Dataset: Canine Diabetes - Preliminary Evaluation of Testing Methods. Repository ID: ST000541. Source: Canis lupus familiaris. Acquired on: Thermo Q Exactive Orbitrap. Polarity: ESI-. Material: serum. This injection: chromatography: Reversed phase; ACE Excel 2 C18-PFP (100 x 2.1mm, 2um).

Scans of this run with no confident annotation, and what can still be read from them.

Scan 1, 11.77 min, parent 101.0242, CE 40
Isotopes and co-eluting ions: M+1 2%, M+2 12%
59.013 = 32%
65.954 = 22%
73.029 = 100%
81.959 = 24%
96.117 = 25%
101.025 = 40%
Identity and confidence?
Losses from the precursor: CO to 73.029, C2H2O to 59.013.

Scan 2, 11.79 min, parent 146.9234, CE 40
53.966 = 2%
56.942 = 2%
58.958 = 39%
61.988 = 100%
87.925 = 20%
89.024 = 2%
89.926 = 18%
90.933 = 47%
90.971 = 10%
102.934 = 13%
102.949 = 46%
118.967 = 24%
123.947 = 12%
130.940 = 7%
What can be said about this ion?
Reads as inorganic or metal-containing ion. (p = 0.80) The spectrum may be mixed.

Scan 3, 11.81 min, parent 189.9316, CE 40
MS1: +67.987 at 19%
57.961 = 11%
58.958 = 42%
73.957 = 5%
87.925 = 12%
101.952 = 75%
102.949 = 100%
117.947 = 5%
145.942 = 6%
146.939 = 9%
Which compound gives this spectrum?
Reads as inorganic or metal-containing ion. (p = 0.80)

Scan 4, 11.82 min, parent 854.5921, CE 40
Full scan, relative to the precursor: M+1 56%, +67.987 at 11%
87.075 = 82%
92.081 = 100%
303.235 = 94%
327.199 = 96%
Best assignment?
Best ion formula, uncertain: C47H85NO10P-.

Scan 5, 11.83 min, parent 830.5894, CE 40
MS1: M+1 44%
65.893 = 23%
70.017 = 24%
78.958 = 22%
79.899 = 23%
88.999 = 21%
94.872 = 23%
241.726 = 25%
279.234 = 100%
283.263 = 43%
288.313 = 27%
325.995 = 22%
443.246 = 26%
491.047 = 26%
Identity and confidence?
Ion formula C45H85NO10P-; adduct and structure open. A better scan would help confirm this.

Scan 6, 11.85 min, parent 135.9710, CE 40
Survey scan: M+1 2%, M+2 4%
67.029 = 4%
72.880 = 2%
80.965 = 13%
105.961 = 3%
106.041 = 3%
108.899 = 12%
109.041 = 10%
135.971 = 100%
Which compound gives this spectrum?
Ion C2H2NO4S-, likely [M-H]- of C2H3NO4S; structure open.

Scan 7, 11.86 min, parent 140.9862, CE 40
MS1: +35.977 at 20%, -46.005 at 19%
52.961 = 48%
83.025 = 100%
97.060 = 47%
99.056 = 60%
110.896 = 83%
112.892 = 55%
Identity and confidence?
Reads as inorganic or metal-containing ion. A better scan would help confirm this. (p = 0.78)

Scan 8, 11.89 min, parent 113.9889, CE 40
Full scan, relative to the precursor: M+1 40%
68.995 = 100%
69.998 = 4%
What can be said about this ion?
Likely Trifluoroacetic acid, O=C(O)C(F)(F)F (C2HF3O2, [M-H]-). Class: Carboxylic acids and derivatives. The selected precursor is its M+1 isotope peak. (p = 0.77)

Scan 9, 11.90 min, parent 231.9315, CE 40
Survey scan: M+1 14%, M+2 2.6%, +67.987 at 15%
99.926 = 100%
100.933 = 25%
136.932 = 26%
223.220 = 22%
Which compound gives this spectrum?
Reads as inorganic or metal-containing ion. (p = 0.65)

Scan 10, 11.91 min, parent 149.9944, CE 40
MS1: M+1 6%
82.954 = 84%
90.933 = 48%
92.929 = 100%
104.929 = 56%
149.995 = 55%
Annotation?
Reads as inorganic or metal-containing ion. (p = 0.80)

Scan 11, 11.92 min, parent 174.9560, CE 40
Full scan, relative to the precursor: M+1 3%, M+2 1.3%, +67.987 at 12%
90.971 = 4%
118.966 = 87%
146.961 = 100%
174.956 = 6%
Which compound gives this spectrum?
Reads as calcium adduct ion (CaC3H3O6-). (p = 0.89)

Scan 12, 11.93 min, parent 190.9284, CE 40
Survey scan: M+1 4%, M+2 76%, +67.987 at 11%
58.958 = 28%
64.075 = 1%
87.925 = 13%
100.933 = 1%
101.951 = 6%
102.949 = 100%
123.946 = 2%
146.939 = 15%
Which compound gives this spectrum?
Reads as inorganic or metal-containing ion. (p = 0.80)

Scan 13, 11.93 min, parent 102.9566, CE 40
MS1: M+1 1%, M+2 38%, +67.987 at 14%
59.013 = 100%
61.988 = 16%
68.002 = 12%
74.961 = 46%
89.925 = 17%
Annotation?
Reads as inorganic or metal-containing ion. A better scan would help confirm this. (p = 0.78)

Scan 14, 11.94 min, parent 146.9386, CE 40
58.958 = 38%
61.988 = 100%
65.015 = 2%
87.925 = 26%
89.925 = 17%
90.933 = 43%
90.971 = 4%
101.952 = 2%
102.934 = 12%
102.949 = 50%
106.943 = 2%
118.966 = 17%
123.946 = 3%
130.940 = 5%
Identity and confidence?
Reads as inorganic or metal-containing ion. (p = 0.80) The spectrum may be mixed.

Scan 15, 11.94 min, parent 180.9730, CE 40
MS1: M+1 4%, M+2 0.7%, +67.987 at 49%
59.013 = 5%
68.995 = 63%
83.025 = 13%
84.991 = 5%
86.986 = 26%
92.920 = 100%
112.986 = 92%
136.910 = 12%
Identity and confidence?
Ion formula C3HF3NaO4-; adduct and structure open. Class: Carboxylic acids and derivatives. This ion alone may not settle the call. (p = 0.92).
Peak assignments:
- 112.986 C2F3O2- (loss of CHNaO2)
- 86.986 CHFNaO2- (loss of C2F2O2)
- 84.991 CF3O- (loss of C2HNaO3)
- 68.995 CF3-

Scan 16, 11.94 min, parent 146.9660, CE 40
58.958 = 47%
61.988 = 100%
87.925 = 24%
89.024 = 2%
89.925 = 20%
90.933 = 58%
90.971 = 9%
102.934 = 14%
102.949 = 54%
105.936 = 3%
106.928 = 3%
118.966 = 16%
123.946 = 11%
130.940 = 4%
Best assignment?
Reads as inorganic or metal-containing ion. (p = 0.80) The spectrum may be mixed.

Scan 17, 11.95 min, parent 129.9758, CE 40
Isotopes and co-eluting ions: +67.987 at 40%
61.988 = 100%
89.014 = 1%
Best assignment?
Reads as inorganic or metal-containing ion. A better scan would help confirm this. (p = 0.78)

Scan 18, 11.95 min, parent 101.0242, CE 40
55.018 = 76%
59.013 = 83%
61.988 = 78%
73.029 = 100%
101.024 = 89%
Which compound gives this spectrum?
Best ion formula, uncertain: C4H5O3-. (p = 0.71) The spectrum may be mixed.
Peak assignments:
- 101.024 precursor
- 73.029 C3H5O2- (loss of CO)
- 59.013 C2H3O2- (loss of C2H2O)
- 55.018 C3H3O- (loss of CH2O2)

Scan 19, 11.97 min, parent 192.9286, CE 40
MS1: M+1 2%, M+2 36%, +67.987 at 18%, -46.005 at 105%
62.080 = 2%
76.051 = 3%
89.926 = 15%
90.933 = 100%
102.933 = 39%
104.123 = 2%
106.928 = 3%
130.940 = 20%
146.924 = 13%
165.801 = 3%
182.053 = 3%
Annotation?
Reads as inorganic or metal-containing ion. (p = 0.80)

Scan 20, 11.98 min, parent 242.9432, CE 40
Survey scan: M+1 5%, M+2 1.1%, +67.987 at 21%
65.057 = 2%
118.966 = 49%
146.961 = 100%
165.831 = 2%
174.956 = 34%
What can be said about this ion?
Reads as inorganic or metal-containing ion. A better scan would help confirm this. (p = 0.78)

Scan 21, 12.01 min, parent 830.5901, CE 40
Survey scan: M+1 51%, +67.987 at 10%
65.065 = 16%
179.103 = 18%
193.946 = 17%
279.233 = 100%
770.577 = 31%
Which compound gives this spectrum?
A weak lead: PC 36:2, C44H84NO8P, [M+HCOO]-. (p = 0.51).
Peak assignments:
- 279.233 C18H31O2-

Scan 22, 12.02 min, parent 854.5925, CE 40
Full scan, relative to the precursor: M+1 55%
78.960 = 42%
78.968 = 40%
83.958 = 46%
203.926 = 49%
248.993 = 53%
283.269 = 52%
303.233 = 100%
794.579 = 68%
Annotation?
Ion formula C47H85NO10P-; adduct and structure open. A better scan would help confirm this.

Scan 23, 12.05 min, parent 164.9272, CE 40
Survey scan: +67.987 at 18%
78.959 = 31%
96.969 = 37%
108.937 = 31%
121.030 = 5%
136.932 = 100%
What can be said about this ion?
Reads as inorganic or metal-containing ion. (p = 0.80)

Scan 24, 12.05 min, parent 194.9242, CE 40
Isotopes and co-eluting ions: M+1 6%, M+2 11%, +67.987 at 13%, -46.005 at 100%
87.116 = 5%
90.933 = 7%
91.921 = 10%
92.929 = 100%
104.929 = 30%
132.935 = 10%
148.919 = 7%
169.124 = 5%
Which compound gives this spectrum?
Reads as inorganic or metal-containing ion. (p = 0.80)

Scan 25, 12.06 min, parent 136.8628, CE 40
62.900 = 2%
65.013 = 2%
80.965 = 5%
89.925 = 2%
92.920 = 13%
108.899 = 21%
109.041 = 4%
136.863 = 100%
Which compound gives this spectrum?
Reads as inorganic or metal-containing ion. (p = 0.80)
